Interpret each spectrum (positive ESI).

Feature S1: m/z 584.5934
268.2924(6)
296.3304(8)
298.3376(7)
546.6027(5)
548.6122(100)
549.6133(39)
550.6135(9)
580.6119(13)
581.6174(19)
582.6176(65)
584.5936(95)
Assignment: Reads as inorganic or metal-containing ion. tR 650 s.

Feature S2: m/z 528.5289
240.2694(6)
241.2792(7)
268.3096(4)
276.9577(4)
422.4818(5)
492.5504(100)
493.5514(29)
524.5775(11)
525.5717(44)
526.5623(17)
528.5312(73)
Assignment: Reads as inorganic or metal-containing ion. tR 592 s.

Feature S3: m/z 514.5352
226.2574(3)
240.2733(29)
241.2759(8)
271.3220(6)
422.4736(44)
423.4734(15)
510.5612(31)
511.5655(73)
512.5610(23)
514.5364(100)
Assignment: Ion formula C36H68N+; adduct and structure open. A better scan would help confirm this. Some main peaks are unassigned, so the spectrum may be mixed. tR 567 s.

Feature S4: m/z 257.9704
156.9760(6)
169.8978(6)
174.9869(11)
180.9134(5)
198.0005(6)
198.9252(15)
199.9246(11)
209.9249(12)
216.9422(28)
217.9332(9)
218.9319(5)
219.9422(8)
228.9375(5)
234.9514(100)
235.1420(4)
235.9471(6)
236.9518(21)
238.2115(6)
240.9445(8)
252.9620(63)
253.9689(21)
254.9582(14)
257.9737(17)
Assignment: Reads as inorganic or metal-containing ion. tR 745 s.

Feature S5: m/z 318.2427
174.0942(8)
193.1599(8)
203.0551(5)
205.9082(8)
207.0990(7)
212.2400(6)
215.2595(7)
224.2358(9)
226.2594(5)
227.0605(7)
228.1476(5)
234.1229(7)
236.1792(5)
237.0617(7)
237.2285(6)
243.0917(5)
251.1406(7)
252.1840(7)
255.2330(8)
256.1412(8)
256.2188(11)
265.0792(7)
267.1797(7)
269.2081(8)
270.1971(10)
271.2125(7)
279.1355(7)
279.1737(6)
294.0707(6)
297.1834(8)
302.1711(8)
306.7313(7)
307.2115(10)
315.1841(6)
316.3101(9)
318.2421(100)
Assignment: Ion formula probably C20H32NO2+. tR 351 s.

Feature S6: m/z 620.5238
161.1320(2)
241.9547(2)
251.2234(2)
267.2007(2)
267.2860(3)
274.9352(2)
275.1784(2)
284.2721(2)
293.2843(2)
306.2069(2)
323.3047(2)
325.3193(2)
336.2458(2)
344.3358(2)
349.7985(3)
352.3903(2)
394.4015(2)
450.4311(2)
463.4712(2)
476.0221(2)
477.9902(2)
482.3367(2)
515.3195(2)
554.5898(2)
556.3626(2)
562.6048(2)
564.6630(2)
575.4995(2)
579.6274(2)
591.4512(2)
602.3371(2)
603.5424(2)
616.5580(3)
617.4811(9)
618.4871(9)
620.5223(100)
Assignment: Ion formula probably C36H71NNaO5+. This ion alone may not settle the call. tR 592 s.

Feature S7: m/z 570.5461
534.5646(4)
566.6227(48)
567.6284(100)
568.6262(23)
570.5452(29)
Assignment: Reads as inorganic or metal-containing ion. tR 585 s.

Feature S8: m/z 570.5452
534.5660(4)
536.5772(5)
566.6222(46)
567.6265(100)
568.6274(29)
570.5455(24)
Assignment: Reads as inorganic or metal-containing ion. tR 587 s.

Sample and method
Organism: Cyanobacteria
MS platform: microTOF LC
Preparation in this study: Crude extracts and 75% and 100% MeOH fractions after C8 chromatography; analysed by LC-MS on a microTOF LC instrument.
Method: microTOF LC
Setting: freshwater
Material: culture extract
Title: Freshwater Cyanobacteria Crudes and Fractions University of Hawaii at Manoa
Repository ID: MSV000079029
